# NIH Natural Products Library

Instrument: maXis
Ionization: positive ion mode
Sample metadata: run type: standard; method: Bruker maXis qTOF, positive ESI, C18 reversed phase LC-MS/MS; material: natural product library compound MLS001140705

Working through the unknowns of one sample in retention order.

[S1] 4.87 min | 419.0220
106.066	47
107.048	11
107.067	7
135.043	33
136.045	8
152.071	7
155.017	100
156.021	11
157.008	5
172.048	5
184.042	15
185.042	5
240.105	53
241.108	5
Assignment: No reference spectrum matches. Candidate ion formulas, none certain: C16H15BrF3N2O3+ 0.11.

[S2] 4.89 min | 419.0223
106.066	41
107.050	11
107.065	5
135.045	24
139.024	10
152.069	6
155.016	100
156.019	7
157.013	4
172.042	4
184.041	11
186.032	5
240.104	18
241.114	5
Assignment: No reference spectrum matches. Candidate ion formulas, none certain: C16H15BrF3N2O3+ 0.10.

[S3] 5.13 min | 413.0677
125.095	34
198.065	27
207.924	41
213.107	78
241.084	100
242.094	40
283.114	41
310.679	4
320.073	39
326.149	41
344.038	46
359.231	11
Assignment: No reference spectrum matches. Candidate ion formulas, none certain: C13H21N2O9S2+ 0.09.

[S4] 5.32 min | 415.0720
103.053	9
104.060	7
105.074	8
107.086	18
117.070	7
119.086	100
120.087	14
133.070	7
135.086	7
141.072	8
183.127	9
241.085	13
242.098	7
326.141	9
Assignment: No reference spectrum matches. No confident formula.

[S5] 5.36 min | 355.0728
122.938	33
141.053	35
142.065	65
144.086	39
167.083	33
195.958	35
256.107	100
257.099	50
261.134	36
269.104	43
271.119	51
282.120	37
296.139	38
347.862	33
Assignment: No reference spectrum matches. No confident formula. Losses from the precursor: H3PO4 to 257.099.

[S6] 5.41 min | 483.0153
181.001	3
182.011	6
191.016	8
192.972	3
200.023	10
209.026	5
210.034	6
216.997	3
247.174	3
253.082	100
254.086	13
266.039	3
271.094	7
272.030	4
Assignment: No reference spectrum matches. Candidate ion formulas, none certain: C18H15N2O10S2+ 0.18.

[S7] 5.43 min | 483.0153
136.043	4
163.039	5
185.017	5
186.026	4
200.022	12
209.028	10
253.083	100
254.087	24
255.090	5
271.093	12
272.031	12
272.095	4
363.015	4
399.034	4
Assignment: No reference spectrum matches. Candidate ion formulas, none certain: C18H15N2O10S2+ 0.14.

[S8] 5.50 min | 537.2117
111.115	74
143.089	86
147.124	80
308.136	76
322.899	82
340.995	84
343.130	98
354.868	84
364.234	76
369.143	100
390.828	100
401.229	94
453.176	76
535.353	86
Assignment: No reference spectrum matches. No confident formula. Small ions: 147.124 C5H15N4O+, 111.115 C8H15+.

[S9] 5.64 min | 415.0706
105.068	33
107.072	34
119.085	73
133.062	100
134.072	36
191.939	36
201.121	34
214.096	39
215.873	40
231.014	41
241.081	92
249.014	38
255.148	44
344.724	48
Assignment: Ion formula probably C23H21Cl2OS+. This scan alone may not settle the call. Some main peaks are unassigned, so the spectrum may be mixed.

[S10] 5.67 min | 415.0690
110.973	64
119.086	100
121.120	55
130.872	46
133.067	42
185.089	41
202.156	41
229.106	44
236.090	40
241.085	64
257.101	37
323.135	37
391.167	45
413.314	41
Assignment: Ion formula probably C23H21Cl2OS+. This scan alone may not settle the call. Some main peaks are unassigned, so the spectrum may be mixed.

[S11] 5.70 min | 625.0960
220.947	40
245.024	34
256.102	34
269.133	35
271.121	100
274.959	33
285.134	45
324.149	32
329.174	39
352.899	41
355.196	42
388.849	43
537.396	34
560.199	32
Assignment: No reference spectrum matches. No confident formula.

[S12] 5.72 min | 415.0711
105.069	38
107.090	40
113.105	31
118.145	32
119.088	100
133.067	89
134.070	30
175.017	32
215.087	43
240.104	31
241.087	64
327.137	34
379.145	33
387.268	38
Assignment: Ion formula probably C23H21Cl2OS+. This scan alone may not settle the call. Some main peaks are unassigned, so the spectrum may be mixed.

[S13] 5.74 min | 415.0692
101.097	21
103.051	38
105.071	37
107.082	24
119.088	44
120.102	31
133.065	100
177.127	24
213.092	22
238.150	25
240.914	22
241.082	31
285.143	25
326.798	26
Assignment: Ion formula probably C23H21Cl2OS+. This scan alone may not settle the call. Some main peaks are unassigned, so the spectrum may be mixed.

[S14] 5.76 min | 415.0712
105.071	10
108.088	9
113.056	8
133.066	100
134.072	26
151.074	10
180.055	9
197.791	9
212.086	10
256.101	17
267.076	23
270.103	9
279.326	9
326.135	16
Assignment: Tentatively Cc1ccc(C(=O)CC(Sc2ccc(Cl)cc2)c2ccc(Cl)cc2)cc1C (C23H20Cl2OS, [M+H]+). This scan alone may not settle the call. Estimated probability 0.50.
Annotated peaks: 133.066 C9H9O+; 105.071 C8H9+
Chance of each structure for C23H20Cl2OS [M+H]+: Cc1ccc(C(=O)CC(Sc2ccc(Cl)cc2)c2ccc(Cl)cc2)cc1C (50%); not listed (50%)

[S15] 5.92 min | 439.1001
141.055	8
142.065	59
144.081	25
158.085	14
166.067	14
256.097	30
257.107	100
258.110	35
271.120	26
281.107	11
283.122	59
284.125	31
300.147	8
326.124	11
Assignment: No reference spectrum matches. Candidate ion formulas, none certain: C17H20N4O8P+ 0.18.

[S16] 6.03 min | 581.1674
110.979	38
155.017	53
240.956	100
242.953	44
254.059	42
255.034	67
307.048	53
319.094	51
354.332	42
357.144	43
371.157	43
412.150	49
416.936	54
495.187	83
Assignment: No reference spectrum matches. Candidate ion formulas, none certain: C25H33N4O8S2+ 0.09.

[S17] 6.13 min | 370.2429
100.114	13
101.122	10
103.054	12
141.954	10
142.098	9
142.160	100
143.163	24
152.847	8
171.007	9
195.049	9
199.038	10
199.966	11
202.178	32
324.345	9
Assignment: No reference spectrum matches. No confident formula. Small ions: 142.160 C9H20N+, 100.114 C6H14N+.

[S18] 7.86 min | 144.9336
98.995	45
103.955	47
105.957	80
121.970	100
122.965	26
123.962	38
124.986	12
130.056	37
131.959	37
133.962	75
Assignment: Likely inorganic or metal-containing ion. Estimated probability 0.80.

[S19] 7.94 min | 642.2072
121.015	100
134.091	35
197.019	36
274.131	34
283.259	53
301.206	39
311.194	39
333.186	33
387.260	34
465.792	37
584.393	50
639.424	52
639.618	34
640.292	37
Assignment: Ion formula probably C28H36NO16+. This scan alone may not settle the call.

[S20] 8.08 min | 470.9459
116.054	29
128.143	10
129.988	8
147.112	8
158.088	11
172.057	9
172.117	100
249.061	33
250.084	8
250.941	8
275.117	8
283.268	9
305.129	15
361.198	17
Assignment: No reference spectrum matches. No confident formula. Small ions: 128.143 C8H18N+.

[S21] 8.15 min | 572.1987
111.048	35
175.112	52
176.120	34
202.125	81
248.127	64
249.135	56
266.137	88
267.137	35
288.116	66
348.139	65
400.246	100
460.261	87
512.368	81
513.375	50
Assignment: Ion formula probably C25H34NO14+. This scan alone may not settle the call. Estimated probability 0.67.
Annotated peaks: 249.135 C11H21O6+; 202.125 C13H16NO+; 175.112 C12H15O+

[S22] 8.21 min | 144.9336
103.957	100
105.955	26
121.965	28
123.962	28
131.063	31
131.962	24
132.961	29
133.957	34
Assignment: Likely inorganic or metal-containing ion. Estimated probability 0.80.

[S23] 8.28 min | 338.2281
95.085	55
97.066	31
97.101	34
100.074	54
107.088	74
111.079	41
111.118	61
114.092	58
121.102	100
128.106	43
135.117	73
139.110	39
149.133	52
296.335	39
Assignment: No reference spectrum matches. No confident formula. Small ions: 111.118 C8H15+, 97.101 C7H13+.

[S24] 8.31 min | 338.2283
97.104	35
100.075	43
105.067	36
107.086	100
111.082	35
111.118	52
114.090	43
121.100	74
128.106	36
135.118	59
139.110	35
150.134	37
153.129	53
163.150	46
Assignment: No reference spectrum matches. Candidate ion formulas, none certain: C19H32NO4+ 0.15. Small ions: 163.150 C12H19+, 135.118 C10H15+, 111.118 C8H15+, 111.082 C7H11O+, 107.086 C8H11+.

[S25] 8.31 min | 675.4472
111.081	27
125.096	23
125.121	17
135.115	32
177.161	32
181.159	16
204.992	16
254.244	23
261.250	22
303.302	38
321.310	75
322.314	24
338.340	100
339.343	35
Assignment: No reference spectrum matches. No confident formula.

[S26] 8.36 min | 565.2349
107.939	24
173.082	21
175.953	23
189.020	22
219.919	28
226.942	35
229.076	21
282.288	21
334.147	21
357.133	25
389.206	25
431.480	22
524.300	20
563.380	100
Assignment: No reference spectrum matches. No confident formula. Losses from the precursor: C6H8O6 to 389.206.

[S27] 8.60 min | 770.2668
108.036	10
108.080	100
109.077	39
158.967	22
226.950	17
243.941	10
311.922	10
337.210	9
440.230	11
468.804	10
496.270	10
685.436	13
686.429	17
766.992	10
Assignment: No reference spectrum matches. No confident formula. Small ions: 109.077 C6H9N2+.

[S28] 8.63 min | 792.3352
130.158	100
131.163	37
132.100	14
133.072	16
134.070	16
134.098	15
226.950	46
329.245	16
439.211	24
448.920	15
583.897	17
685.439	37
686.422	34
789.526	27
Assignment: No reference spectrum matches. No confident formula. Small ions: 130.158 C8H20N+.

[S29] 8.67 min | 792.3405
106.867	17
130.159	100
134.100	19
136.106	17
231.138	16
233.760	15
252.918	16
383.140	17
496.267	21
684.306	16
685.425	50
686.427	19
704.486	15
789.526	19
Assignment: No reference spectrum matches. No confident formula. Small ions: 130.159 C8H20N+.
